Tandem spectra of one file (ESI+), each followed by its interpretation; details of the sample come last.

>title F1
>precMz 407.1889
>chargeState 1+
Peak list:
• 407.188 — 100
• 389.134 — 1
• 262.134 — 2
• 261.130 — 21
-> C16H32NaO10+; most likely C16H32O10 as [M+Na]+. No structure assigned. (p = 0.88). tR 163 s.
Candidates for C16H32O10 [M+Na]+, with the chance of each: CC1OC(OCCOCCOCCOCCOCCO)C(O)C(O)C1O (in silico), p=11%; not listed, p=89%
Peak formulas, by exact mass: 407.188 precursor; 261.130 C10H22NaO6+ (C6H10O4 lost)

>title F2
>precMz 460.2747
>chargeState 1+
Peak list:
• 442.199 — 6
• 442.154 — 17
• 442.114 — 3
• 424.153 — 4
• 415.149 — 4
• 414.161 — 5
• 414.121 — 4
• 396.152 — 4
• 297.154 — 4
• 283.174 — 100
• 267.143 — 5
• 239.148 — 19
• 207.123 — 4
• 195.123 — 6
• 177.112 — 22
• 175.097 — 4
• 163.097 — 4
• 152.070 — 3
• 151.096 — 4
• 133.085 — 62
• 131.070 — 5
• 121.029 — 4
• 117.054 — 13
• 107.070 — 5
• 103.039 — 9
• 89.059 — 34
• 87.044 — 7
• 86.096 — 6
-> Tentative composition C19H42NO11+. (p = 0.66). tR 171 s.
Candidates for C19H38O11 [M+NH4]+, with the chance of each: O=C(O)CCOCCOCCOCCOCCOCCOCCOCCOCCO, p=12%; OCCOCCOCCOCCOCCOCCOC1CC(CO)C(O)C(O)C1O (in silico), p=5%; not listed, p=83%
Peak formulas, by exact mass: 283.174 C12H27O7+ (C7H15NO4 lost); 267.143 C11H23O7+ (C8H19NO4 lost); 239.148 C10H23O6+; 177.112 C8H17O4+; 133.085 C6H13O3+; 131.070 C6H11O3+; 117.054 C5H9O3+; 107.070 C4H11O3+; 103.039 C4H7O3+; 89.059 C4H9O2+; 87.044 C4H7O2+

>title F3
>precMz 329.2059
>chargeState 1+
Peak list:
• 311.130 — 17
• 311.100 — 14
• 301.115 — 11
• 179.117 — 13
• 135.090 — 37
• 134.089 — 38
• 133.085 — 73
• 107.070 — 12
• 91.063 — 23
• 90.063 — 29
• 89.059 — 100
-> Tentative composition C16H29N2O5+. A better scan would help confirm this. (p = 0.77). tR 177 s.
Candidates for C16H28N2O5 [M+H]+, with the chance of each: C[N+](C)(C)CC(CC(=O)[O-])OC(=O)CCC(=O)N1CCCCC1 (in silico), p=10%; not listed, p=90%
Peak formulas, by exact mass: 179.117 C10H15N2O+ (C6H14O4 lost); 133.085 C6H13O3+ (C10H16N2O2 lost); 107.070 C4H11O3+; 89.059 C4H9O2+

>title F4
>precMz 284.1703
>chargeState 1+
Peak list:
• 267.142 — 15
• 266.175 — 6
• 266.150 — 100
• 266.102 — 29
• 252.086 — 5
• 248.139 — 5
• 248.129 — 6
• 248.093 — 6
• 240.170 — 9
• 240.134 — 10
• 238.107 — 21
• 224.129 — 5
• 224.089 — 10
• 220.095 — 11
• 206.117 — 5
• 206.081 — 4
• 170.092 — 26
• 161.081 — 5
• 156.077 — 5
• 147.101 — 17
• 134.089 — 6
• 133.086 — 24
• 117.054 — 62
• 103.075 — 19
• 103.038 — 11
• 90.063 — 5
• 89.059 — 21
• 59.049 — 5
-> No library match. No formula scored well. Mass differences fit NH3 to 267.142. Small ions: 170.092 C7H12N3O2+, 147.101 C7H15O3+, 133.086 C6H13O3+, 103.075 C5H11O2+, 89.059 C4H9O2+, 59.049 C3H7O+. Possible markers: 133.086 (polyethylene glycol unit), 89.059 (polyethylene glycol unit). tR 183 s.

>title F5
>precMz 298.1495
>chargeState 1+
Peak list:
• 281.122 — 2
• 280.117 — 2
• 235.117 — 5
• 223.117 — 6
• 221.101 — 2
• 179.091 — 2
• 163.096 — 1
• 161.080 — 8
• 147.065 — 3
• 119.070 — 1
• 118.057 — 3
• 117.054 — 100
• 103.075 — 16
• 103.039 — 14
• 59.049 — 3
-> [M+NH4]+ of C11H20O8; best candidate, uncertain: COC(=O)COCCOCCOCCOCC(=O)O. Likely class: Carboxylic acids and derivatives. (p = 0.57). tR 184 s.
Candidates for C11H20O8 [M+NH4]+, with the chance of each: COC(=O)COCCOCCOCCOCC(=O)O, p=57%; not listed, p=43%
Peak formulas, by exact mass: 235.117 C10H19O6+ (CH5NO2 lost); 223.117 C9H19O6+ (C2H5NO2 lost); 161.080 C7H13O4+ (C4H11NO4 lost); 117.054 C5H9O3+ (C6H15NO5 lost); 103.075 C5H11O2+ (C6H13NO6 lost); 103.039 C4H7O3+ (C7H17NO5 lost)

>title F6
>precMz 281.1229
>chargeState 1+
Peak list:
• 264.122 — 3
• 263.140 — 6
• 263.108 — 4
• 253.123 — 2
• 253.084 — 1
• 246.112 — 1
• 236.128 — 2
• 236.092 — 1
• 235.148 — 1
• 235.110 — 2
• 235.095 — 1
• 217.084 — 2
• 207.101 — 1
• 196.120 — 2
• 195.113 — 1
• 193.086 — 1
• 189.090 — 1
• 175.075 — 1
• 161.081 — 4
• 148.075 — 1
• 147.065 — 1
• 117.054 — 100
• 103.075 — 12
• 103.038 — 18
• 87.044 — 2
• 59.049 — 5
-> [M+H]+ of C11H20O8; best candidate, uncertain: COC(=O)COCCOCCOCCOCC(=O)O. Likely class: Carboxylic acids and derivatives. (p = 0.51). tR 185 s.
Candidates for C11H20O8 [M+H]+, with the chance of each: COC(=O)COCCOCCOCCOCC(=O)O, p=51%; not listed, p=49%
Peak formulas, by exact mass: 161.081 C7H13O4+ (C4H8O4 lost); 117.054 C5H9O3+ (C6H12O5 lost); 103.075 C5H11O2+ (C6H10O6 lost); 103.038 C4H7O3+ (C7H14O5 lost); 59.049 C3H7O+

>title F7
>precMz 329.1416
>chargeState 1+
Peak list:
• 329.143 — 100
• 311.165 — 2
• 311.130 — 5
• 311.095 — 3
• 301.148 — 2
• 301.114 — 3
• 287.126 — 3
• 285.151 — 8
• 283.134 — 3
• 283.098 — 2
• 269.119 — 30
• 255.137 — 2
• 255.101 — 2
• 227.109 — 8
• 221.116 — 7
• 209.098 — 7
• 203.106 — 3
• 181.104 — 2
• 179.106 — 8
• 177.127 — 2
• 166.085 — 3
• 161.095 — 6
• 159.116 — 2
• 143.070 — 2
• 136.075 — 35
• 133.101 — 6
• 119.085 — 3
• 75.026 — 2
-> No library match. No formula scored well. Mass differences fit H2O to 311.130, CO2 to 285.151, C2H4O2 to 269.119. Small ions: 136.075 C8H10NO+, 133.101 C10H13+, 119.085 C9H11+. Possible markers: 136.075 (tyrosine immonium). tR 187 s.

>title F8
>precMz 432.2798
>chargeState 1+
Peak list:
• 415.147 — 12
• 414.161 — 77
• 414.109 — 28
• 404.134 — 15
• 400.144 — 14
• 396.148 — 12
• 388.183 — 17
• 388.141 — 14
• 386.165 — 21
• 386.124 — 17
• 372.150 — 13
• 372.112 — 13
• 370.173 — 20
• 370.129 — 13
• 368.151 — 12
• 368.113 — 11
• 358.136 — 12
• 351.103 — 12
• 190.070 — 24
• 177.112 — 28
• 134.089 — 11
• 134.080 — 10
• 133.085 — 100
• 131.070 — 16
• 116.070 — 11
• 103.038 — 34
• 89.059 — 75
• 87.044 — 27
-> Tentative composition C18H42NO10+. tR 191 s.

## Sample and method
Source given for the study: environmental samples
Mass spectrometer: LTQ Orbitrap Elite
Run details: material: seawater or river water; latitude and longitude as deposited: 32.58 N, 117.14 W; extract: PPL solid-phase extraction; setting: pier ocean water; method: LC-MS/MS positive mode, LTQ Orbitrap Elite; site: Imperial Beach
Study: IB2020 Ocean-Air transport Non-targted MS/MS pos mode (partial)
